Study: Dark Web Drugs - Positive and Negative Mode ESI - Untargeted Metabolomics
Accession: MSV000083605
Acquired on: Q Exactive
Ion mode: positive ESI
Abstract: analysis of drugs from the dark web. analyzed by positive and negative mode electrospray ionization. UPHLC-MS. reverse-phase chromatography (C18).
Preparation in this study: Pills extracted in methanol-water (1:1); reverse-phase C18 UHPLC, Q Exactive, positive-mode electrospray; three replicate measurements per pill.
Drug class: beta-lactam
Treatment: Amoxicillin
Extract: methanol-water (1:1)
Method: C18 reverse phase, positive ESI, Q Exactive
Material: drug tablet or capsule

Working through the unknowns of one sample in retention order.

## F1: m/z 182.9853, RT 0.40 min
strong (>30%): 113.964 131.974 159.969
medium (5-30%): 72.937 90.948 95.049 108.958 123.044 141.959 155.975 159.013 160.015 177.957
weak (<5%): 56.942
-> Likely inorganic or metal-containing ion.

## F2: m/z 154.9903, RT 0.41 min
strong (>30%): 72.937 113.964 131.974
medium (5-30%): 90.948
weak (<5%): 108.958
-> Likely inorganic or metal-containing ion.

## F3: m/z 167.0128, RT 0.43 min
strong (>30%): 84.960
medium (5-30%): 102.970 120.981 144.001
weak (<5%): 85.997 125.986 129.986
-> Likely inorganic or metal-containing ion.

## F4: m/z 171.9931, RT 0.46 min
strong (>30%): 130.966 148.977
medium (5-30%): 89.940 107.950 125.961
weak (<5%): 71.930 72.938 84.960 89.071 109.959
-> Likely inorganic or metal-containing ion.

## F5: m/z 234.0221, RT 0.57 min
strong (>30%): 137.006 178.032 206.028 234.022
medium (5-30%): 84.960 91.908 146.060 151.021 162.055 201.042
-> Likely formula C11H7NO3S ([M+H]+, ion C11H8NO3S+).
Structure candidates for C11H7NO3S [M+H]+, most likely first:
  3-amino-7-hydroxythieno[3,4-c]chromen-4-one, Nc1scc2c1c(=O)oc1cc(O)ccc12, p=0.12
  something else, p=0.88
Peaks:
  137.006 = C7H5OS+ (loss of C4H3NO2)
  146.060 = C9H8NO+ (loss of C2O2S)
  151.021 = C8H7OS+ (loss of C3HNO2)
  162.055 = C9H8NO2+ (loss of C2OS)
  178.032 = C9H8NOS+ (loss of C2O2)
  201.042 = C11H7NO3+•
  234.022 = precursor

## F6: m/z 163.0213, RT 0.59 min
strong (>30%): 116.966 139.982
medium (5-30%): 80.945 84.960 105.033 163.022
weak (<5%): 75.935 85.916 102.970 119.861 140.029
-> Likely inorganic or metal-containing ion.

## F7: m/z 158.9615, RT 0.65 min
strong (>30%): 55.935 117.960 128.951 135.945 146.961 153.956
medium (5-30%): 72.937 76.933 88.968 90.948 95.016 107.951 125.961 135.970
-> Likely inorganic or metal-containing ion.

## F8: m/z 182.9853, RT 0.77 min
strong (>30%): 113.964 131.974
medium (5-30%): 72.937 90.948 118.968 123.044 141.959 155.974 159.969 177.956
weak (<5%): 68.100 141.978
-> Likely inorganic or metal-containing ion.

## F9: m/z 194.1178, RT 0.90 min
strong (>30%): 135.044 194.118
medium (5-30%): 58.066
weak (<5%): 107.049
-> Tentatively (4-carboxyphenyl)methyl-trimethylazanium, C[N+](C)(C)Cc1ccc(C(=O)O)cc1 (C11H16NO2, [M]+).
Structure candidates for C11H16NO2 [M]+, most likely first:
  (4-carboxyphenyl)methyl-trimethylazanium, C[N+](C)(C)Cc1ccc(C(=O)O)cc1, p=0.58
  (3-carboxyphenyl)methyl-trimethylazanium, C[N+](C)(C)Cc1cccc(C(=O)O)c1, p=0.06
  something else, p=0.36
Peaks:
  58.066 = C3H8N+
  107.049 = C7H7O+ (loss of C4H9NO)
  135.044 = C8H7O2+ (loss of C3H9N)
  194.118 = precursor

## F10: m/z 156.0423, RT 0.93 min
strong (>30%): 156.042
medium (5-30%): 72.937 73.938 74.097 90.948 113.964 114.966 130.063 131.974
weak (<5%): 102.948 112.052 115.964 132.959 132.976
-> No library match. No confident formula. Mass differences fit CO2 to 112.052.

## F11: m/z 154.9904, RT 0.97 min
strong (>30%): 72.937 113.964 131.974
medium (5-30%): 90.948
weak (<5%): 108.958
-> Likely inorganic or metal-containing ion.

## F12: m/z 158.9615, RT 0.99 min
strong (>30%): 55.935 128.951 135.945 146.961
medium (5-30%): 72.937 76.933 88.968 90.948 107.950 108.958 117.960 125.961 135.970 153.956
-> Likely inorganic or metal-containing ion.

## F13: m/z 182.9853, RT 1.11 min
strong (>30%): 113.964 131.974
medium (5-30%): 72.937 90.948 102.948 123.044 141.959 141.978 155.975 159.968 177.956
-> Likely inorganic or metal-containing ion.

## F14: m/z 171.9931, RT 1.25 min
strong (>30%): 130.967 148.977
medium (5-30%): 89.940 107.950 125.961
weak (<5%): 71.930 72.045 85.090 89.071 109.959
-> Likely inorganic or metal-containing ion.

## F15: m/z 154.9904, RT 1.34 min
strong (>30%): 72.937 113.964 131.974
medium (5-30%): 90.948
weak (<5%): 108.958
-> Likely inorganic or metal-containing ion.

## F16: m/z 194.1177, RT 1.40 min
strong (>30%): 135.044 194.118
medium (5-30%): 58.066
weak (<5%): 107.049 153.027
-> Tentatively (4-carboxyphenyl)methyl-trimethylazanium, C[N+](C)(C)Cc1ccc(C(=O)O)cc1 (C11H16NO2, [M]+).
Structure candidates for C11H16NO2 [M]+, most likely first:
  (4-carboxyphenyl)methyl-trimethylazanium, C[N+](C)(C)Cc1ccc(C(=O)O)cc1, p=0.58
  (3-carboxyphenyl)methyl-trimethylazanium, C[N+](C)(C)Cc1cccc(C(=O)O)c1, p=0.06
  something else, p=0.36
Peaks:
  58.066 = C3H8N+
  135.044 = C8H7O2+ (loss of C3H9N)
  194.118 = precursor

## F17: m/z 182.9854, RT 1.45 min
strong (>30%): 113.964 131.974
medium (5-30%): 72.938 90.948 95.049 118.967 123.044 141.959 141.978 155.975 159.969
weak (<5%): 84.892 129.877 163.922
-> Likely inorganic or metal-containing ion.

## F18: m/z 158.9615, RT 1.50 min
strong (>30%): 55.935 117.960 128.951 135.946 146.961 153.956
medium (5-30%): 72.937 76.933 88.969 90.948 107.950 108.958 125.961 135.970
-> Likely inorganic or metal-containing ion.

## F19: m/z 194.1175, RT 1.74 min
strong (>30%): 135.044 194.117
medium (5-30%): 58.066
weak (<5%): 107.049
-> Tentatively (4-carboxyphenyl)methyl-trimethylazanium, C[N+](C)(C)Cc1ccc(C(=O)O)cc1 (C11H16NO2, [M]+).
Structure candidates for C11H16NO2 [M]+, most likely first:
  (4-carboxyphenyl)methyl-trimethylazanium, C[N+](C)(C)Cc1ccc(C(=O)O)cc1, p=0.58
  (3-carboxyphenyl)methyl-trimethylazanium, C[N+](C)(C)Cc1cccc(C(=O)O)c1, p=0.06
  something else, p=0.36
Peaks:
  58.066 = C3H8N+
  107.049 = C7H7O+ (loss of C4H9NO)
  135.044 = C8H7O2+ (loss of C3H9N)
  194.117 = precursor

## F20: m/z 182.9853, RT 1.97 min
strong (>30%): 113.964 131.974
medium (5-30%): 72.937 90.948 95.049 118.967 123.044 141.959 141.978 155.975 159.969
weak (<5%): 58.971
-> Likely inorganic or metal-containing ion.

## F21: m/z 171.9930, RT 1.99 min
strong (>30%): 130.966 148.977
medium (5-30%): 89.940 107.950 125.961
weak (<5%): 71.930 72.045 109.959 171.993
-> Likely inorganic or metal-containing ion.

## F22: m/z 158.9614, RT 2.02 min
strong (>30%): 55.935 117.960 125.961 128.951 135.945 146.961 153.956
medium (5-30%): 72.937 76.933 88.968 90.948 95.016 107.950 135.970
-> Likely inorganic or metal-containing ion.

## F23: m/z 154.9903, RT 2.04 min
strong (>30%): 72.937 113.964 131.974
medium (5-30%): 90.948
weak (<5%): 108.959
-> Likely inorganic or metal-containing ion.

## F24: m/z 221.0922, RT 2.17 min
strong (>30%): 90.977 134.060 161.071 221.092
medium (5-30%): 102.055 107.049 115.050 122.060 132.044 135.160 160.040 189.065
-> Likely formula C11H12N2O3 ([M+H]+, ion C11H13N2O3+).
Peaks:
  102.055 = C4H8NO2+
  107.049 = C7H7O+
  115.050 = C4H7N2O2+
  122.060 = C7H8NO+ (loss of C4H5NO2)
  132.044 = C8H6NO+ (loss of C3H7NO2)
  134.060 = C8H8NO+ (loss of C3H5NO2)
  160.040 = C9H6NO2+ (loss of C2H7NO)
  161.071 = C9H9N2O+ (loss of C2H4O2)
  189.065 = C10H9N2O2+ (loss of CH4O)
  221.092 = precursor

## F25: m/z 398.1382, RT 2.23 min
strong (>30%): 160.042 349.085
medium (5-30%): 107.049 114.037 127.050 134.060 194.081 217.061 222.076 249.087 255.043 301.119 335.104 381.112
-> Ion formula C17H24N3O6S+; adduct and structure open.
Structure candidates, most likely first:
  COC(=O)C(NC(=O)C(N)c1ccc(O)cc1)C1NC(C(=O)O)C(C)(C)S1 as [M+H]+, p=0.30
  COC1(NC(=O)COc2ccccc2)C(=O)N2C(C(=O)O)C(C)(C)SC21 as [M+NH4]+, p=0.09
  something else, p=0.61
Peaks:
  107.049 = C7H7O+
  114.037 = C5H8NS+
  127.050 = C5H7N2O2+
  134.060 = C8H8NO+
  160.042 = C6H10NO2S+
  194.081 = C10H12NO3+
  217.061 = C11H9N2O3+
  222.076 = C11H12NO4+
  249.087 = C12H13N2O4+
  255.043 = C10H11N2O4S+
  301.119 = C16H17N2O4+ (loss of CH7NO2S)
  335.104 = C16H19N2O4S+ (loss of CH5NO2)
  349.085 = C16H17N2O5S+ (loss of CH7NO)
  381.112 = C17H21N2O6S+ (loss of NH3)

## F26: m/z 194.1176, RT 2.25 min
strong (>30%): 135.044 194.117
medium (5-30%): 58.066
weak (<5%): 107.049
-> Tentatively (4-carboxyphenyl)methyl-trimethylazanium, C[N+](C)(C)Cc1ccc(C(=O)O)cc1 (C11H16NO2, [M]+).
Structure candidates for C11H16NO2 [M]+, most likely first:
  (4-carboxyphenyl)methyl-trimethylazanium, C[N+](C)(C)Cc1ccc(C(=O)O)cc1, p=0.58
  (3-carboxyphenyl)methyl-trimethylazanium, C[N+](C)(C)Cc1cccc(C(=O)O)c1, p=0.06
  something else, p=0.36
Peaks:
  58.066 = C3H8N+
  135.044 = C8H7O2+ (loss of C3H9N)
  194.117 = precursor

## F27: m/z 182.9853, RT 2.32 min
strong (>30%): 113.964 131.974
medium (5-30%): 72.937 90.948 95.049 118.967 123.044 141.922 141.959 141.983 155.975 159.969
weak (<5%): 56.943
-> Likely inorganic or metal-containing ion.

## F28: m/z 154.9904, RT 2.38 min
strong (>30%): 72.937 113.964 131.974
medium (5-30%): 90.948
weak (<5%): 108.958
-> Likely inorganic or metal-containing ion.

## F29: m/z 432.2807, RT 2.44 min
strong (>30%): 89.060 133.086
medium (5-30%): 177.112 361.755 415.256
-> [M+NH4]+ of C18H38O10, probably Nonaethylene glycol, OCCOCCOCCOCCOCCOCCOCCOCCOCCO. Likely class: Organooxygen compounds.
Structure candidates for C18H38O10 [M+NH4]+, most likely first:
  Nonaethylene glycol, OCCOCCOCCOCCOCCOCCOCCOCCOCCO, p=0.87
  something else, p=0.13
Peaks:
  89.060 = C4H9O2+ (*CCOCCO)
  133.086 = C6H13O3+ (*CCOCCOCCO)
  177.112 = C8H17O4+ (*CCOCCOCCOCCO)
